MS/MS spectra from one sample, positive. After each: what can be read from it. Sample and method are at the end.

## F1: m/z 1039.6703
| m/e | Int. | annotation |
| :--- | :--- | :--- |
| 104.1068 | 57 | C5H14NO+ |
| 184.0732 | 100 | C5H15NO4P+ |
| 502.3291 | 18 |  |
| 503.3330 | 5 |  |
| 520.3397 | 92 |  |
| 521.3428 | 24 |  |
ID: Ion formula probably C52H101N2O14P2+. Likely class: Glycerophospholipids. tR 6.9 min.

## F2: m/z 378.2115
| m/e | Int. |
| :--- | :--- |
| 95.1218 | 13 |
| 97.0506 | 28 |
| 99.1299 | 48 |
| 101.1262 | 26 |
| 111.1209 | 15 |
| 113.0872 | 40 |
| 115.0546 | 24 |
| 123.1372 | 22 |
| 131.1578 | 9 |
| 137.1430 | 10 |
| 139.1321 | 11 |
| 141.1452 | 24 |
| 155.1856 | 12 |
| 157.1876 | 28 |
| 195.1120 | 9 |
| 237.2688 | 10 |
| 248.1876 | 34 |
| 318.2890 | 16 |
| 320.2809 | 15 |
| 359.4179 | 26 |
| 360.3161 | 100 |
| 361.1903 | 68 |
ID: By mass alone: 115.0546 C9H7+, 97.0506 C3H5N4+. No confident formula. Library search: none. tR 7.0 min.

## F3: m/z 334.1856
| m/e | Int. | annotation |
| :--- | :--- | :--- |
| 97.0644 | 87 | C6H9O+ |
| 99.0437 | 78 | C5H7O2+ |
| 101.0588 | 52 | C5H9O2+ |
| 109.0648 | 39 | C7H9O+ |
| 109.1013 | 18 | C8H13+ |
| 110.1262 | 14 |  |
| 111.0012 | 15 |  |
| 111.0797 | 29 | C7H11O+ |
| 113.0593 | 52 | C6H9O2+ |
| 115.0750 | 52 | C6H11O2+ |
| 119.0855 | 15 | C9H11+ |
| 123.0800 | 27 | C8H11O+ |
| 131.0706 | 36 | C6H11O3+ |
| 156.9536 | 16 |  |
| 161.8416 | 13 |  |
| 163.1464 | 19 |  |
| 169.0854 | 53 | C9H13O3+ |
| 215.1276 | 100 | C11H19O4+ |
| 241.2729 | 28 |  |
| 316.1922 | 17 |  |
ID: Likely formula C15H24O7 ([M+NH4]+, ion C15H28NO7+). A better scan would help confirm this. tR 7.1 min.

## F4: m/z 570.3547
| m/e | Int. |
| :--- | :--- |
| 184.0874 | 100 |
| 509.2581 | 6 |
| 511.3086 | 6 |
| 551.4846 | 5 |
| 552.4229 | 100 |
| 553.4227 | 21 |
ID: Ion formula probably C30H53NO7P+. A better scan would help confirm this. Much of the strong signal is not assigned to this ion. tR 6.8 min.

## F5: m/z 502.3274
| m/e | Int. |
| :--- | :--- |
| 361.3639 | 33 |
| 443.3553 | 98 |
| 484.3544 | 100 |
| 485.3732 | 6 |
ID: Ion formula probably C26H49NO6P+. A better scan would help confirm this. tR 6.9 min.

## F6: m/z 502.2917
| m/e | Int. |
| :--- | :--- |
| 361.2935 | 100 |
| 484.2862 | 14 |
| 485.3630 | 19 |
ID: Ion formula probably C25H45NO7P+. tR 6.8 min.

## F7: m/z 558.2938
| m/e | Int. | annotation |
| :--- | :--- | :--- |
| 104.1067 | 100 | C5H14NO+ |
| 133.0858 | 8 |  |
| 319.1937 | 9 |  |
| 443.1861 | 5 |  |
| 499.2206 | 39 | C23H41KO7P+ (C3H9N lost) |
| 502.2604 | 5 |  |
| 558.2890 | 19 | C26H50KNO7P+ (precursor) |
ID: Tentatively the lipid LPC 18:2 (C26H50NO7P, [M+K]+). Another ion of the same compound would help confirm this. tR 7.0 min.

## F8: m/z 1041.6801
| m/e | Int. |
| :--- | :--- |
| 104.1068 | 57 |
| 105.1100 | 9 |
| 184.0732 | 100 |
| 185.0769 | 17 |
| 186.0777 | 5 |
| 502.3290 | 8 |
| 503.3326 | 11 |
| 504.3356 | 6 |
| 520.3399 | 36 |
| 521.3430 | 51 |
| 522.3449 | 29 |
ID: Ion formula probably C52H101N2O14P2+. What was isolated is the M+2 isotope of that ion. tR 6.9 min.

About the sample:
Mass spectrometer: LTQ Velos ETD
Method: LC-MS/MS lipidomics, positive mode
Run type: pooled QC
Dataset: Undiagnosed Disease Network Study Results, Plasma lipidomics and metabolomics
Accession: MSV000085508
